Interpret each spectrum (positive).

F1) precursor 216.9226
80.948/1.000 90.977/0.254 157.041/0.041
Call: Reads as inorganic or metal-containing ion. Retention time: 823 s.

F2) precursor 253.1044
78.016/0.065 81.070/0.072(C6H9+ loss of C5H9NaO5) 83.086/0.079(C6H11+ loss of C5H7NaO5) 93.070/0.103(C7H9+ loss of C4H9NaO5) 95.086/0.217(C7H11+ loss of C4H7NaO5) 109.102/0.160(C8H13+ loss of C3H5NaO5) 113.061/0.087 121.063/0.204(C6H10NaO+ loss of C5H8O4) 123.042/0.946(C5H8NaO2+ loss of C6H10O3) 123.081/0.120(C8H11O+ loss of C3H7NaO4) 133.102/0.113(C10H13+ loss of CH5NaO5) 137.057/0.410(C6H10NaO2+ loss of C5H8O3) 151.075/0.069(C9H11O2+ loss of C2H7NaO3) 170.190/0.091 179.069/0.215(C8H12NaO3+ loss of C3H6O2) 191.910/0.085 195.064/0.090(C8H12NaO4+ loss of C3H6O) 195.100/0.347(C9H16NaO3+ loss of C2H2O2) 212.202/0.098 241.986/0.082 253.105/1.000(precursor)
Call: Tentative composition C11H18NaO5+. Retention time: 825 s.

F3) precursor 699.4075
233.115/0.052(C12H18NaO3+) 313.178/0.032 353.209/0.036 371.220/0.041(C21H32NaO4+) 395.255/0.031 423.251/0.066(C25H36NaO4+) 439.245/0.045(C25H36NaO5+) 441.265/0.042(C27H37O5+) 467.240/0.110(C26H36NaO6+) 485.251/0.164(C26H38NaO7+) 517.276/0.175 535.339/0.068 553.349/0.059 561.318/0.032 579.333/0.064(C35H47O7+ loss of C3H13NaO3) 597.338/0.091 605.381/0.034 649.371/0.172 667.382/1.000(C37H56NaO9+ loss of CH4O) 699.408/0.315(precursor)
Call: C38H60NaO10+; most likely C38H60O10 as [M+Na]+. No structure assigned. Retention time: 819 s.

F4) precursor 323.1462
80.948/0.089 81.070/0.022(C6H9+) 86.044/0.023 91.055/0.069(C7H7+) 95.086/0.037(C7H11+) 119.086/0.031(C9H11+) 123.042/0.091(C5H8NaO2+) 163.112/0.032(C11H15O+ loss of C4H9NaO5) 164.115/0.032 177.089/0.044(C9H14NaO2+ loss of C6H10O4) 192.112/0.026 193.084/0.045(C9H14NaO3+ loss of C6H10O3) 209.079/0.044(C9H14NaO4+ loss of C6H10O2) 210.050/0.027 219.099/0.036 223.094/0.042(C10H16NaO4+ loss of C5H8O2) 235.131/0.120(C12H20NaO3+ loss of C3H4O3) 263.125/0.044(C13H20NaO4+ loss of C2H4O2) 265.104/0.203 290.971/0.022 302.247/0.026 323.147/1.000(precursor)
Call: C15H24NaO6+; most likely C15H24O6 as [M+Na]+. No structure assigned. Retention time: 812 s.

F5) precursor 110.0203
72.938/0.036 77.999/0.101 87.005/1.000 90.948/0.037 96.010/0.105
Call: Reads as magnesium adduct ion (MgC2H4N3O+). Retention time: 820 s.

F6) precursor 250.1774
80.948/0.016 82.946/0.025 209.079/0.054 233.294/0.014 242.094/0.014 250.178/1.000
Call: The ion is C13H25NNaO2+. This ion alone may not settle the call. Retention time: 808 s.

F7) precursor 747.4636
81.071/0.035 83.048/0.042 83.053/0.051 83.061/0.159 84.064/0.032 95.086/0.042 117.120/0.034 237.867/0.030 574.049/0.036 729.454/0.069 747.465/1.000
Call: Precursor loses H2O to 729.454. Small ions: 95.086 C7H11+, 83.061 C4H7N2+. Retention time: 826 s.

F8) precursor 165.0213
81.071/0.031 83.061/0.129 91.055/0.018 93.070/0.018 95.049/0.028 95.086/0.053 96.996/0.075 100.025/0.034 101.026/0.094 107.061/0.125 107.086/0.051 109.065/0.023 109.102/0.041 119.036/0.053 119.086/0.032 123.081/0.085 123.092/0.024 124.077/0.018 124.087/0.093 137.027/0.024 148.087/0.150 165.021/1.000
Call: Precursor loses CO to 137.027. Retention time: 787 s.

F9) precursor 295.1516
81.070/0.046(C6H9+) 90.977/0.111 95.086/0.044(C7H11+) 109.102/0.068(C8H13+ loss of C6H11NaO5) 123.042/0.390(C5H8NaO2+ loss of C9H16O3) 123.081/0.039(C8H11O+ loss of C6H13NaO4) 137.058/0.072(C6H10NaO2+ loss of C8H14O3) 158.964/0.040 167.044/0.592 179.068/0.274(C8H12NaO3+ loss of C6H12O2) 179.104/0.059(C9H16NaO2+ loss of C5H8O3) 181.084/0.093(C8H14NaO3+ loss of C6H10O2) 195.099/0.243(C9H16NaO3+ loss of C5H8O2) 207.099/0.081(C10H16NaO3+ loss of C4H8O2) 221.115/0.049(C11H18NaO3+ loss of C3H6O2) 223.094/0.037(C10H16NaO4+ loss of C4H8O) 235.059/0.044 235.131/0.087(C12H20NaO3+ loss of C2H4O2) 237.110/0.586(C11H18NaO4+ loss of C3H6O) 250.163/0.085 254.043/0.349 295.152/1.000(precursor)
Call: C14H24NaO5+; most likely C14H24O5 as [M+Na]+. No structure assigned. Retention time: 815 s.

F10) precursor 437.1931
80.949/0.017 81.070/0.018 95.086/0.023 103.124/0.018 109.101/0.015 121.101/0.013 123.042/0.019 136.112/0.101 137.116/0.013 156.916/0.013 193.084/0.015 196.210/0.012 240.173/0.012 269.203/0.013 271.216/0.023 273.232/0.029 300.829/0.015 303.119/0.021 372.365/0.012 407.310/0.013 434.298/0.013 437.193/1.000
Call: Small ions: 136.112 C9H14N+, 109.101 C8H13+, 103.124 C5H15N2+, 95.086 C7H11+, 81.070 C6H9+. Retention time: 796 s.

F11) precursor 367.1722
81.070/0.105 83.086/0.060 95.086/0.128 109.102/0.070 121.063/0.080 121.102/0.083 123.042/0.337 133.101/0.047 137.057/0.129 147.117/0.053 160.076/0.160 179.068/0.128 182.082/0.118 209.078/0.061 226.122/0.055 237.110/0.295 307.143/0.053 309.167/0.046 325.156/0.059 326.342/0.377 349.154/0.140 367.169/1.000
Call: Small ions: 133.101 C10H13+, 121.102 C9H13+, 109.102 C8H13+, 95.086 C7H11+, 83.086 C6H11+, 81.070 C6H9+. Retention time: 788 s.

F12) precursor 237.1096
79.055/0.056(C6H7+ loss of C5H11NaO4) 81.071/0.125(C6H9+ loss of C5H9NaO4) 83.086/0.121(C6H11+ loss of C5H7NaO4) 93.071/0.096(C7H9+ loss of C4H9NaO4) 95.086/0.129(C7H11+ loss of C4H7NaO4) 97.102/0.052(C7H13+ loss of C4H5NaO4) 107.086/0.075(C8H11+ loss of C3H7NaO4) 109.102/0.064(C8H13+ loss of C3H5NaO4) 111.081/0.065(C7H11O+ loss of C4H7NaO3) 119.085/0.054(C9H11+ loss of C2H7NaO4) 121.101/0.095(C9H13+ loss of C2H5NaO4) 123.042/0.171(C5H8NaO2+ loss of C6H10O2) 123.081/0.064(C8H11O+ loss of C3H7NaO3) 123.117/0.053(C9H15+ loss of C2H3NaO4) 135.117/0.121(C10H15+ loss of CH3NaO4) 137.096/0.107(C9H13O+ loss of C2H5NaO3) 159.117/0.051 163.149/0.048 179.068/0.252(C8H12NaO3+ loss of C3H6O) 179.106/0.125(C11H15O2+ loss of H3NaO2) 219.211/0.058 237.109/1.000(precursor)
Call: C11H18NaO4+; most likely C11H18O4 as [M+Na]+. No structure assigned. Retention time: 800 s.

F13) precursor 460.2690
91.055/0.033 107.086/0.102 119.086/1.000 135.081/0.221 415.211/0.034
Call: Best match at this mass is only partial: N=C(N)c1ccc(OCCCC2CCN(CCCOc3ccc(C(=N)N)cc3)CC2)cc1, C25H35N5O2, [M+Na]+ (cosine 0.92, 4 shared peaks). Ranked ion formulas (unconfirmed): C26H38NO6+, score 0.88. Under C26H38NO6+: assigned ions: 135.081 C9H11O+, 119.086 C9H11+, 107.086 C8H11+. Retention time: 813 s.

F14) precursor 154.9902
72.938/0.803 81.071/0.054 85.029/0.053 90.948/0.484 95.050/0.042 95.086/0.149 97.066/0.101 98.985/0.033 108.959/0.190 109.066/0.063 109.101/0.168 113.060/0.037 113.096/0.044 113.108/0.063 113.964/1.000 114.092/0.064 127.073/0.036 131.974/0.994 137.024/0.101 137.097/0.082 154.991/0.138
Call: Reads as inorganic or metal-containing ion. Retention time: 827 s.

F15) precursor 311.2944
81.071/0.398(C6H9+) 83.086/0.506(C6H11+) 93.070/0.188(C7H9+) 95.086/0.713(C7H11+) 97.102/0.414(C7H13+) 107.086/0.261(C8H11+) 109.102/1.000(C8H13+) 111.117/0.280(C8H15+) 121.101/0.277(C9H13+ loss of C11H26O2) 123.042/0.707 123.117/0.532(C9H15+ loss of C11H24O2) 135.117/0.209(C10H15+ loss of C10H24O2) 137.058/0.186 137.133/0.266(C10H17+ loss of C10H22O2) 149.133/0.283(C11H17+ loss of C9H22O2) 151.148/0.352(C11H19+ loss of C9H20O2) 179.068/0.160 181.084/0.296 191.179/0.176 193.083/0.193 237.109/0.652 250.110/0.201
Call: C20H39O2+; most likely C20H38O2 as [M+H]+. No structure assigned. Retention time: 810 s.

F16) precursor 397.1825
71.086/0.448(C5H11+) 81.071/0.298(C6H9+) 85.102/0.221(C6H13+) 95.087/0.359(C7H11+) 97.066/0.197(C6H9O+) 107.086/0.181(C8H11+) 109.066/0.161(C7H9O+) 109.102/0.196(C8H13+) 119.086/0.185(C9H11+) 123.043/0.345(C5H8NaO2+) 123.117/0.150(C9H15+) 135.117/0.153(C10H15+) 147.118/0.265(C11H15+) 158.191/0.148 161.134/0.160(C12H17+) 186.222/1.000 209.079/0.691(C9H14NaO4+ loss of C9H16O4) 223.096/0.144 237.111/0.300(C11H18NaO4+ loss of C7H12O4) 267.121/0.153(C12H20NaO5+ loss of C6H10O3) 336.231/0.180 397.181/0.779(precursor)
Call: Tentative composition C18H30NaO8+. This spectrum alone may not be enough to confirm it. Retention time: 828 s.

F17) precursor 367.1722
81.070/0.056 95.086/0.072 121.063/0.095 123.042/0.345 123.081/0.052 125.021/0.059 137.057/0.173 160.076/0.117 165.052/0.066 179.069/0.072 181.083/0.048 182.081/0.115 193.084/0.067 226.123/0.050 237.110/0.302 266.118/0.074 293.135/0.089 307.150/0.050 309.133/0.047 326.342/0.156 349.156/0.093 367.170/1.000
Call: Small ions: 160.076 C10H10NO+, 123.081 C8H11O+, 95.086 C7H11+, 81.070 C6H9+. Retention time: 818 s.

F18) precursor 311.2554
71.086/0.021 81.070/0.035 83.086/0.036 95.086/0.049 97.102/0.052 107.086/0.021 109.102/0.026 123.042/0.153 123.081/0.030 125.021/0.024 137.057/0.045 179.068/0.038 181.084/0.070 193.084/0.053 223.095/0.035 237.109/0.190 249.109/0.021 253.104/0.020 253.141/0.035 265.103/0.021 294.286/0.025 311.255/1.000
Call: Small ions: 107.086 C8H11+, 97.102 C7H13+, 95.086 C7H11+, 83.086 C6H11+, 81.070 C6H9+, 71.086 C5H11+. Retention time: 797 s.

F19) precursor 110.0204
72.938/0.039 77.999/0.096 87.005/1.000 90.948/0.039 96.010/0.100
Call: Reads as magnesium adduct ion (MgC2H4N3O+). Retention time: 795 s.

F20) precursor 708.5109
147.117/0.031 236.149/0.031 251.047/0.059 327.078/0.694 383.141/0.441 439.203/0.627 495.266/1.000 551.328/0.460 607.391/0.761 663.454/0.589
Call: Ranked ion formulas (unconfirmed): C44H71NO4P+, score 0.22. Precursor loses C2H7N to 663.454. Retention time: 824 s.

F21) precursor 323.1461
80.949/0.073 91.055/0.085(C7H7+) 95.086/0.049(C7H11+) 109.101/0.043(C8H13+) 119.086/0.066(C9H11+) 120.089/0.037 123.042/0.094(C5H8NaO2+) 123.081/0.046(C8H11O+) 146.105/0.040 163.112/0.040(C11H15O+ loss of C4H9NaO5) 164.116/0.039 177.089/0.048(C9H14NaO2+ loss of C6H10O4) 191.069/0.041(C9H12NaO3+ loss of C6H12O3) 191.107/0.068(C12H15O2+ loss of C3H9NaO4) 192.110/0.106 193.084/0.044(C9H14NaO3+ loss of C6H10O3) 209.079/0.051(C9H14NaO4+ loss of C6H10O2) 235.131/0.125(C12H20NaO3+ loss of C3H4O3) 265.105/0.177(C12H18NaO5+ loss of C3H6O) 284.031/0.074 300.063/0.162 323.147/1.000(precursor)
Call: C15H24NaO6+; most likely C15H24O6 as [M+Na]+. No structure assigned. Retention time: 788 s.

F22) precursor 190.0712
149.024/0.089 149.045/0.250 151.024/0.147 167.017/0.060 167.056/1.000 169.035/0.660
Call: Reads as siloxane background ion. Retention time: 790 s.

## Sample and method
Run type: blank
Method: UHPLC Q Exactive Orbitrap
Project: Ocean Sediments
Repository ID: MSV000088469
